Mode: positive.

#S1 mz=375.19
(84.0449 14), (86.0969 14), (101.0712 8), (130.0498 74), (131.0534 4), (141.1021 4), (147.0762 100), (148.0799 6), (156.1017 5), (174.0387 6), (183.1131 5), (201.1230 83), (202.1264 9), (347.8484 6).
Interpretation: By mass alone: 147.0762 C5H11N2O3+, 130.0498 C5H8NO3+, 101.0712 C4H9N2O+, 86.0969 C5H12N+, 84.0449 C4H6NO+. It comes off at 5.5 min.

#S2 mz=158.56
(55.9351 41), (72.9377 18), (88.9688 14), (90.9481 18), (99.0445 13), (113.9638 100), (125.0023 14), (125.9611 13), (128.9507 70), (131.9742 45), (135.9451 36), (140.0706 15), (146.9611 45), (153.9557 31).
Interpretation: Reads as inorganic or metal-containing ion. (p = 0.65). It comes off at 5.5 min.

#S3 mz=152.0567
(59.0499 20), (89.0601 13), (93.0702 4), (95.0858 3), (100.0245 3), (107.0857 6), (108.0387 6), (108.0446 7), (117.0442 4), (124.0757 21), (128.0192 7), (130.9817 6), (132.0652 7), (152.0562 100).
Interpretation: By mass alone: 108.0446 C6H6NO+, 89.0601 C4H9O2+. Commonly read as 89.0601 (polyethylene glycol unit), though other structures fit. It comes off at 5.6 min.

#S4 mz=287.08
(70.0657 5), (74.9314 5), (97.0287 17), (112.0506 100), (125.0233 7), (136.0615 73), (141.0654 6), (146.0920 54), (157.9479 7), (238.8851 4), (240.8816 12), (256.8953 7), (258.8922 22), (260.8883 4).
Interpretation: By mass alone: 146.0920 C5H12N3O2+, 112.0506 C4H6N3O+, 97.0287 C5H5O2+. It comes off at 5.8 min.

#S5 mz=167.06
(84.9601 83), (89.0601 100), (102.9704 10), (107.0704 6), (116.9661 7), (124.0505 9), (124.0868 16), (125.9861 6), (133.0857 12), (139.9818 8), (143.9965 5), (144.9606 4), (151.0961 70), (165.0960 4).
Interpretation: By mass alone: 107.0704 C4H11O3+, 89.0601 C4H9O2+. Commonly read as 89.0601 (polyethylene glycol unit), though other structures fit. It comes off at 5.4 min.

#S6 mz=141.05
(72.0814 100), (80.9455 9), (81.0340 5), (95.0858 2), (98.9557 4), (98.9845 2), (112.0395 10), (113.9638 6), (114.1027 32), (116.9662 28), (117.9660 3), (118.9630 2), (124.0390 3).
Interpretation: No annotation. It comes off at 5.8 min.

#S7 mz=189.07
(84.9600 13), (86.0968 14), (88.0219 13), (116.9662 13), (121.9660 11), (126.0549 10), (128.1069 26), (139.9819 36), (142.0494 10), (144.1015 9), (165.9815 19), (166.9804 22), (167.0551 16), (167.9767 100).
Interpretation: By mass alone: 86.0968 C5H12N+. It comes off at 5.6 min.

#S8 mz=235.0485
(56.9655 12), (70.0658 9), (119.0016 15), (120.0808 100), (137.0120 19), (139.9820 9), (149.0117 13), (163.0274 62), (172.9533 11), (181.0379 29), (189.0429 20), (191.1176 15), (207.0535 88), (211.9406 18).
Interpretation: By mass alone: 70.0658 C4H8N+. It comes off at 5.5 min.

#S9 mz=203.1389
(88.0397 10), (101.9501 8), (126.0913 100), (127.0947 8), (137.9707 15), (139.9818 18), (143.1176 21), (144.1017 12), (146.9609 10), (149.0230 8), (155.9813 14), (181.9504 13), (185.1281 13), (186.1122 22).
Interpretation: By mass alone: 88.0397 C3H6NO2+. It comes off at 5.6 min.

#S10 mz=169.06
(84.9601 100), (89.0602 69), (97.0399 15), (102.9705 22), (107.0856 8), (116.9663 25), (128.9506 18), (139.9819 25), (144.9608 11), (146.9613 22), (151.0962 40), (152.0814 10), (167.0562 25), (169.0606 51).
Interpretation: By mass alone: 97.0399 C4H5N2O+, 89.0602 C4H9O2+. Commonly read as 89.0602 (polyethylene glycol unit), though other structures fit. It comes off at 5.5 min.

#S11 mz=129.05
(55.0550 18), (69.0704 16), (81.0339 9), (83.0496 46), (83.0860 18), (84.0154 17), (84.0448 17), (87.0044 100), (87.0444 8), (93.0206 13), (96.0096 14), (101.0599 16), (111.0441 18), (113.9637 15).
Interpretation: By mass alone: 69.0704 C5H9+, 55.0550 C4H7+. It comes off at 5.5 min.

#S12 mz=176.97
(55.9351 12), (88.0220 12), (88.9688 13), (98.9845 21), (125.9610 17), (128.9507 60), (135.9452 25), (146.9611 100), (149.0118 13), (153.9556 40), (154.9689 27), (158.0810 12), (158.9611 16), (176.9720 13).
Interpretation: Reads as inorganic or metal-containing ion. (p = 0.80). It comes off at 5.6 min.

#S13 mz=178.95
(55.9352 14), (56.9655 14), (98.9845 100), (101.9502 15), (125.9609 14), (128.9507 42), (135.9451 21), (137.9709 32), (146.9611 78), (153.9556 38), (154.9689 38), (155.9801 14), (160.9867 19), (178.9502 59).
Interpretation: Reads as inorganic or metal-containing ion. (p = 0.80). It comes off at 5.6 min.

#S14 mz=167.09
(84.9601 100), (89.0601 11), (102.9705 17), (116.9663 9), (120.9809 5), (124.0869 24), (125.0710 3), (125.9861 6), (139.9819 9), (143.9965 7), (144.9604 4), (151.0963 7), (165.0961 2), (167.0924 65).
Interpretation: By mass alone: 89.0601 C4H9O2+. It comes off at 5.6 min.

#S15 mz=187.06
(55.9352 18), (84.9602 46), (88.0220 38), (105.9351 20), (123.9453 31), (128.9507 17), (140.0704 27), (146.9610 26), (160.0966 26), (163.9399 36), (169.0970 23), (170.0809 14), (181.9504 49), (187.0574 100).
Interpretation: Likely calcium adduct ion: CaC3H14N3O2Na+. (p = 0.53). It comes off at 5.8 min.

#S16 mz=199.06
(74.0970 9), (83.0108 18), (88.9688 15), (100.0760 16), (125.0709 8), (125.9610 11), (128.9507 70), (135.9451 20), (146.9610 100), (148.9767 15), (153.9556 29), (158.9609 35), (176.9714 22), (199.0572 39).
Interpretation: Not annotated. It comes off at 5.7 min.

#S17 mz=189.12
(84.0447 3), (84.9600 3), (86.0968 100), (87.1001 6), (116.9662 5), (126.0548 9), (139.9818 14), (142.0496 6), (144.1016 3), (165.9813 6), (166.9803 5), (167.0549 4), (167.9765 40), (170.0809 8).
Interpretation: Unassigned. It comes off at 5.5 min.

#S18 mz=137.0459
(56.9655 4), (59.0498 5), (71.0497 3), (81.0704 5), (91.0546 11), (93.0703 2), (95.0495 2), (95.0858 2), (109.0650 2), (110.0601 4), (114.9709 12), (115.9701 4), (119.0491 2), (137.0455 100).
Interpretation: By mass alone: 95.0495 C6H7O+, 91.0546 C7H7+, 71.0497 C4H7O+, 59.0498 C3H7O+. Commonly read as 91.0546 (benzyl or tropylium), though other structures fit. It comes off at 5.7 min.

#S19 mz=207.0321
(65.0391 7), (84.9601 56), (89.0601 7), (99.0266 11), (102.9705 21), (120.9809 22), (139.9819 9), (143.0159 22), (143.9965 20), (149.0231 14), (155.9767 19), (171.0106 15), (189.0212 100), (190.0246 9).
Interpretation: By mass alone: 89.0601 C4H9O2+, 65.0391 C5H5+. It comes off at 5.8 min.

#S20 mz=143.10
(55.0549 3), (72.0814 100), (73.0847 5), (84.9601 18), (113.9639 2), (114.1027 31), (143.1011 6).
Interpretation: Unknown. It comes off at 5.7 min.

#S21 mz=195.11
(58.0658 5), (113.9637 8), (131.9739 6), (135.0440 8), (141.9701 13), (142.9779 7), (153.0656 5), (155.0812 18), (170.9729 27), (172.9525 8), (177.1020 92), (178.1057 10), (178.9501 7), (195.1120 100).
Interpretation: By mass alone: 58.0658 C3H8N+. It comes off at 5.6 min.

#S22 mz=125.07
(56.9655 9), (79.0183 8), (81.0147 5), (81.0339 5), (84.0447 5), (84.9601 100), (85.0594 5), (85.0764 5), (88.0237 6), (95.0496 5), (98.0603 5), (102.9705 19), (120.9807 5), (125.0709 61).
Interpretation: By mass alone: 98.0603 C5H8NO+, 85.0764 C4H9N2+, 79.0183 C5H3O+. It comes off at 5.7 min.

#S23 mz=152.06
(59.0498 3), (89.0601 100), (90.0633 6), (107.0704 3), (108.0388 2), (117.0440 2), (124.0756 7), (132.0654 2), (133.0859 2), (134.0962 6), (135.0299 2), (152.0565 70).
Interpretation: By mass alone: 89.0601 C4H9O2+. Commonly read as 89.0601 (polyethylene glycol unit), though other structures fit. It comes off at 5.4 min.

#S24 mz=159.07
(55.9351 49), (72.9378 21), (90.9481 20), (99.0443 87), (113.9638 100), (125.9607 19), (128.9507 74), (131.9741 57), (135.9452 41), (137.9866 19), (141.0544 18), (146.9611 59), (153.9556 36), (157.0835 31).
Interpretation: No annotation. It comes off at 5.8 min.

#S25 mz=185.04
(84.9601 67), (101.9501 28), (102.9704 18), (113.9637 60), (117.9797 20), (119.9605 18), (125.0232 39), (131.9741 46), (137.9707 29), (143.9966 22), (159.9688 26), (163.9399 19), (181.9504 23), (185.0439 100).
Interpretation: Reads as inorganic or metal-containing ion. (p = 0.65). It comes off at 5.5 min.

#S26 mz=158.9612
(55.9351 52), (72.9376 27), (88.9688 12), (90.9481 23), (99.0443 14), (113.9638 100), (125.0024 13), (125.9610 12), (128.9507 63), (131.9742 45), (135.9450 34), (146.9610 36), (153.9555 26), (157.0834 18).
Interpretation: Reads as inorganic or metal-containing ion. (p = 0.80). It comes off at 5.6 min.

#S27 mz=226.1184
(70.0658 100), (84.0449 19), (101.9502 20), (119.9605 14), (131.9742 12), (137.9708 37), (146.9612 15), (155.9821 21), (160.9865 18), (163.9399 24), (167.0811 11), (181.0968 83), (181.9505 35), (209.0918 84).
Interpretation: By mass alone: 84.0449 C4H6NO+, 70.0658 C4H8N+. Commonly read as 84.0449 (glutamate or glutamine fragment), 70.0658 (proline immonium), though other structures fit. It comes off at 5.7 min.

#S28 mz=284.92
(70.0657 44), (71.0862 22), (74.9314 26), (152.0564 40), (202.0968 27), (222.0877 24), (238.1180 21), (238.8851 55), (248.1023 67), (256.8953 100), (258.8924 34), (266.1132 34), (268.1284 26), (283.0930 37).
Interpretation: By mass alone: 71.0862 C5H11+, 70.0657 C4H8N+. Commonly read as 70.0657 (proline immonium), though other structures fit. It comes off at 5.8 min.

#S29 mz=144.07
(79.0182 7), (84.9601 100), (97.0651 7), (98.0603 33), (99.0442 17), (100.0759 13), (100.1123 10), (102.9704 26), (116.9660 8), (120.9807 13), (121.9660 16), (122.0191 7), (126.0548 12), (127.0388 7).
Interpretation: Unassigned. It comes off at 5.4 min.

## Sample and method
Organism: Nostoc punctiforme
Mass spectrometer: Q Exactive
Preparation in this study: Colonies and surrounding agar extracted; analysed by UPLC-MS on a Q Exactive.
Sample metadata: medium: BG110 agar (no nitrogen); strain: ATCC 29133 (PCC 73102); extract: colony and surrounding agar; genotype: wild type
Study: Nostoc punctiforme ATCC 29133
